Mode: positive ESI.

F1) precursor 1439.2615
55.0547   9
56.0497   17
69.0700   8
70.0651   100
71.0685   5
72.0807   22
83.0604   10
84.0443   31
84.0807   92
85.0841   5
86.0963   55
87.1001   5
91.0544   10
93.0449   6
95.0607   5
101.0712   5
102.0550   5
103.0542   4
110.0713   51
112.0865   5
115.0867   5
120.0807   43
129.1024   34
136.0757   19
Low-mass fragments fit 136.0757 C8H10NO+, 129.1024 C6H13N2O+, 120.0807 C8H10N+, 115.0867 C5H11N2O+, 110.0713 C5H8N3+, 102.0550 C4H8NO2+, 93.0449 C5H5N2+, 91.0544 C7H7+, 86.0963 C5H12N+, 84.0807 C5H10N+, 84.0443 C4H6NO+, 83.0604 C4H7N2+, 72.0807 C4H10N+, 70.0651 C4H8N+, 69.0700 C5H9+, 56.0497 C3H6N+. Retention time: 5.8 min.

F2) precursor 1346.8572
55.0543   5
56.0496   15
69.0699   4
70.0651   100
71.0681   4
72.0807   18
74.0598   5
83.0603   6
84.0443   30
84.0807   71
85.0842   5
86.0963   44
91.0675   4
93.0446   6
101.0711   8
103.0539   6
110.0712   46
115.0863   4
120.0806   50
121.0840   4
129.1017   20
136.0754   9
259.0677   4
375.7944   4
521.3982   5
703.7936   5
Low-mass fragments fit 136.0754 C8H10NO+, 129.1017 C6H13N2O+, 120.0806 C8H10N+, 110.0712 C5H8N3+, 103.0539 C8H7+, 101.0711 C4H9N2O+, 93.0446 C5H5N2+, 86.0963 C5H12N+, 84.0807 C5H10N+, 84.0443 C4H6NO+, 83.0603 C4H7N2+, 74.0598 C3H8NO+, 72.0807 C4H10N+, 70.0651 C4H8N+, 56.0496 C3H6N+. Retention time: 5.8 min.

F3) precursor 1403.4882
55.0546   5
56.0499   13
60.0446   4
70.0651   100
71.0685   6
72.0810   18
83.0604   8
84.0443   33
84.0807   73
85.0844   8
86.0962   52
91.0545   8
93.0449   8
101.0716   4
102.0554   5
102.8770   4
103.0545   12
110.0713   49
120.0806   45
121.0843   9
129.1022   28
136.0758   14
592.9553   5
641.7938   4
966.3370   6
Low-mass fragments fit 136.0758 C8H10NO+, 129.1022 C6H13N2O+, 120.0806 C8H10N+, 110.0713 C5H8N3+, 103.0545 C8H7+, 102.0554 C4H8NO2+, 93.0449 C5H5N2+, 91.0545 C7H7+, 86.0962 C5H12N+, 84.0807 C5H10N+, 84.0443 C4H6NO+, 83.0604 C4H7N2+, 72.0810 C4H10N+, 70.0651 C4H8N+, 56.0499 C3H6N+, 55.0546 C4H7+. Retention time: 5.8 min.

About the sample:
Sample origin: Mus musculus
Mass spectrometer: Q Exactive
Study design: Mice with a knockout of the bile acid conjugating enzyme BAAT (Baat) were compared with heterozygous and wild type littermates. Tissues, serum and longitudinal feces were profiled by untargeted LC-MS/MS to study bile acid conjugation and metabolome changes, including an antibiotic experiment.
Material: blood serum
Extract: 70% methanol
Title: BAAT knockout mouse metabolome
